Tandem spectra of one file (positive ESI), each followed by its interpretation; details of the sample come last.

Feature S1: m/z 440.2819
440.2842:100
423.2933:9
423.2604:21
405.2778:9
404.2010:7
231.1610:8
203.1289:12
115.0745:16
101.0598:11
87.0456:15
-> Unassigned. RT 15.9 min.

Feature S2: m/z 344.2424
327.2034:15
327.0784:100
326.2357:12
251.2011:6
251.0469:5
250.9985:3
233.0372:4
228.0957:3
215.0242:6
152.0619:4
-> Composition C18H34NO5+; not identified further. This ion alone may not settle the call. Some main peaks are unassigned, so the spectrum may be mixed. RT 11.2 min.

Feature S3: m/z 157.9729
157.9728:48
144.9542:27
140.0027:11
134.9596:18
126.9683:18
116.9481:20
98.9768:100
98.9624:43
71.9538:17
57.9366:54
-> Reads as inorganic or metal-containing ion. Estimated probability 0.80. RT 18.1 min.

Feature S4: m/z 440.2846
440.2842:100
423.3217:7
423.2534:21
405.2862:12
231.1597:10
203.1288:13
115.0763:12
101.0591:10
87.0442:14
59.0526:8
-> Fragments with one fitting formula: 115.0763 C6H11O2+, 87.0442 C4H7O2+. RT 17.4 min.

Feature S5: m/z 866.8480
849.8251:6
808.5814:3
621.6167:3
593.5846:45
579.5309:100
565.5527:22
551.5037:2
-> Composition C55H112NO5+; not identified further. RT 11.5 min.

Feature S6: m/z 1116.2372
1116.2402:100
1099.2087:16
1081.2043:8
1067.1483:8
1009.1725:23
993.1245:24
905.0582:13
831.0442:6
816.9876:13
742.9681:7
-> Mass differences fit NH3 to 1099.2087, H2O + NH3 to 1081.2043. RT 8.9 min.

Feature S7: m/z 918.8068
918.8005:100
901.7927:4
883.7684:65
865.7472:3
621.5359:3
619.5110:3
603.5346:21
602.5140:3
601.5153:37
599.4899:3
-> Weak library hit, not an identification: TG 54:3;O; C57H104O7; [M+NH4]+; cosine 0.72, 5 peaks. Mass differences fit H2O + NH3 to 883.7684. RT 9.5 min.

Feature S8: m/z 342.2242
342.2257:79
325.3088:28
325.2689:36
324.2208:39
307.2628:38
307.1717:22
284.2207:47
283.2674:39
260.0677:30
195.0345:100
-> Ion formula probably C18H32NO5+. The call may need more than this one scan. Some main peaks are unassigned, so the spectrum may be mixed. RT 11.5 min.

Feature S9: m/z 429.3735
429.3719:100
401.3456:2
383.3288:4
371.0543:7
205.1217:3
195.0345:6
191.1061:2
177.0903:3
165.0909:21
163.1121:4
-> C29H49O2+; most likely C29H48O2 as [M+H]+. No structure assigned. Estimated probability 0.82. RT 12.1 min.
Peak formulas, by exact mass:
  429.3719 C29H49O2+ (precursor)
  383.3288 C27H43O+ (loss of C2H6O)
  205.1217 C13H17O2+
  191.1061 C12H15O2+
  177.0903 C11H13O2+
  165.0909 C10H13O2+
  163.1121 C11H15O+
Candidates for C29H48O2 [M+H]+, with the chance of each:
  Cc1c(C)c2c(c(C)c1O)CCC(C)(C=CCC(C)CCCC(C)CCCC(C)C)O2 (0.25)
  C=C(C)C(CCC(C)CCCC(C)C)CCC1(C)CCc2c(C)c(O)c(C)c(C)c2O1 (0.03)
  none of these (0.72)

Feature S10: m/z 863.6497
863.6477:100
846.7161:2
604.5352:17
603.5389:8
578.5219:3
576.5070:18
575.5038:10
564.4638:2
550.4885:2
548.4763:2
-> Ion formula probably C53H92KO6+. RT 9.9 min.
Peak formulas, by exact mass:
  863.6477 C53H92KO6+ (precursor)
  603.5389 C39H71O4+
  575.5038 C37H67O4+

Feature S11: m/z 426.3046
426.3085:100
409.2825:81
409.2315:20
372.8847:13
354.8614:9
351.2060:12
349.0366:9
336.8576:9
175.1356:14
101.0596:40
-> Formula candidates: C20H44NO8+ 0.21. RT 9.0 min.

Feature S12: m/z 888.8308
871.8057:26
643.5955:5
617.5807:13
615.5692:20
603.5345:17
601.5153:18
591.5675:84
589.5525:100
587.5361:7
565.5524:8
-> Ion formula probably C57H110NO5+. RT 11.1 min.
Peak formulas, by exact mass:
  871.8057 C57H107O5+ (loss of NH3)
  615.5692 C41H75O3+
  603.5345 C39H71O4+
  591.5675 C39H75O3+
  589.5525 C39H73O3+
  587.5361 C39H71O3+
  565.5524 C37H73O3+

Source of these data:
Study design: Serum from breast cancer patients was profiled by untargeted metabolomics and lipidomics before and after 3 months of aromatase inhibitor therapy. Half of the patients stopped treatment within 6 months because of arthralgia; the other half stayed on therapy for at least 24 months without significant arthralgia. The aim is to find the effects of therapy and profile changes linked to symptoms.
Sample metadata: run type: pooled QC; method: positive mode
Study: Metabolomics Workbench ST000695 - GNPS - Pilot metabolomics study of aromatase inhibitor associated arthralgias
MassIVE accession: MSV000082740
